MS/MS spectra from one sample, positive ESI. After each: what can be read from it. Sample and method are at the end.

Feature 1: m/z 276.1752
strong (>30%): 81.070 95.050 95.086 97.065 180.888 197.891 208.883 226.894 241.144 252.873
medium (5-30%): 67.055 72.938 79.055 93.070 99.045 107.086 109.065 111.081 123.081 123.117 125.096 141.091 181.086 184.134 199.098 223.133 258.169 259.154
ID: By mass alone: 123.117 C9H15+, 95.086 C7H11+, 93.070 C7H9+, 81.070 C6H9+, 79.055 C6H7+, 67.055 C5H7+. No confident formula. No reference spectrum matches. RT 175 s.

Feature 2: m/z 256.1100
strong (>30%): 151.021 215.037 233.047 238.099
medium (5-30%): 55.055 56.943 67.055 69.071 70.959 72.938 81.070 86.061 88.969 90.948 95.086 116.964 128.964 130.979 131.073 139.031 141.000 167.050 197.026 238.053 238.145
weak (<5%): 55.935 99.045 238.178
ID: The ion is C13H19ClNO2+. Much of the strong signal is not assigned to this ion. RT 175 s.

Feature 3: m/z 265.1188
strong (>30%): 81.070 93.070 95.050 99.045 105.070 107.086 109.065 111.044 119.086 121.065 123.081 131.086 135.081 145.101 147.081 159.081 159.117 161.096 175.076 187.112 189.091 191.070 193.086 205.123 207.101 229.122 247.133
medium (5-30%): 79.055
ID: Likely Phenylacetylglutamine, NC(=O)CCC(NC(=O)Cc1ccccc1)C(=O)O (C13H16N2O4, [M+H]+). A better scan would help confirm this. Estimated probability 0.75. RT 175 s.
Assigned peaks: 207.101 C12H15O3+; 193.086 C11H13O3+; 191.070 C11H11O3+; 189.091 C12H13O2+; 175.076 C11H11O2+; 161.096 C11H13O+; 159.117 C12H15+; 159.081 C11H11O+; 147.081 C10H11O+; 145.101 C11H13+; 135.081 C9H11O+; 131.086 C10H11+; 121.065 C8H9O+ (*C(=O)Cc1ccccc1); 119.086 C9H11+; 111.044 C6H7O2+; 109.065 C7H9O+; 107.086 C8H11+; 105.070 C8H9+; 99.045 C5H7O2+; 95.050 C6H7O+; 93.070 C7H9+ (*Cc1ccccc1); 81.070 C6H9+; 79.055 C6H7+ (*c1ccccc1)
Possible structures for C13H16N2O4 [M+H]+ (probability): Phenylacetylglutamine, NC(=O)CCC(NC(=O)Cc1ccccc1)C(=O)O, p=75%; not listed, p=25%

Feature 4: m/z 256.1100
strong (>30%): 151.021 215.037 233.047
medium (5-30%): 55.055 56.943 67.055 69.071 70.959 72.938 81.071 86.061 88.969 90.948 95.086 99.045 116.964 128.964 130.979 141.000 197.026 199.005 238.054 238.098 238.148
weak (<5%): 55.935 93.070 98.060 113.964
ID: Likely iron adduct ion: FeC10H25O2Na+. Estimated probability 0.64. RT 174 s.

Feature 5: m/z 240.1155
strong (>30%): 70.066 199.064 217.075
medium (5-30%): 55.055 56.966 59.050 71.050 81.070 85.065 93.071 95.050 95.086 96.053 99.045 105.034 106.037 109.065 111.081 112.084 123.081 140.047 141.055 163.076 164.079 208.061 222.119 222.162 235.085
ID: By mass alone: 95.086 C7H11+, 93.071 C7H9+, 81.070 C6H9+, 71.050 C4H7O+, 70.066 C4H8N+, 59.050 C3H7O+, 55.055 C4H7+. Often a marker: 70.066 (proline immonium); isomers are possible. No confident formula. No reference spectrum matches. RT 175 s.

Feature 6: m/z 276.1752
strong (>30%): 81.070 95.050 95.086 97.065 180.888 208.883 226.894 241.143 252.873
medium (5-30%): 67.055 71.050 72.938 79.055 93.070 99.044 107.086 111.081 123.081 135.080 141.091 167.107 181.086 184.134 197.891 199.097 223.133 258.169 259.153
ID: By mass alone: 95.086 C7H11+, 93.070 C7H9+, 81.070 C6H9+, 79.055 C6H7+, 71.050 C4H7O+, 67.055 C5H7+. No confident formula. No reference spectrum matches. RT 174 s.

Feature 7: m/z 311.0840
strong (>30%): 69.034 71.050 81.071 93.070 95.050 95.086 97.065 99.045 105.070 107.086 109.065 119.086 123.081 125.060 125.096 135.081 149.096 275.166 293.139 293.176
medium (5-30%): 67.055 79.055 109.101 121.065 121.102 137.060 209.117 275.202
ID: By mass alone: 119.086 C9H11+, 109.101 C8H13+, 107.086 C8H11+, 105.070 C8H9+, 97.065 C6H9O+, 95.086 C7H11+, 93.070 C7H9+, 81.071 C6H9+, 79.055 C6H7+, 71.050 C4H7O+, 69.034 C4H5O+, 67.055 C5H7+. Tentative formulas, best first: C19H16ClO2+ 0.40; C18H16O3P+ 0.33. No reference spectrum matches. RT 175 s.

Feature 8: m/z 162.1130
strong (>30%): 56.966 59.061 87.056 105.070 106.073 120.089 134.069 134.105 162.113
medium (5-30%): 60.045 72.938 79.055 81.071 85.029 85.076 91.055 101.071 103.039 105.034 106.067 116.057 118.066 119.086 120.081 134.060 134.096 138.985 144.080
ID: Ion formula probably C7H16NO3+. Much of the strong signal is not assigned to this ion. RT 175 s.

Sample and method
Source given for the study: chemicals
Mass spectrometer: Q Exactive Plus
Material: hydroxybupropion
Time: 45 min
Dose: 0.01 uM
Setting: Metal surface
Data set: Swabbing Project Massive Documents data
Repository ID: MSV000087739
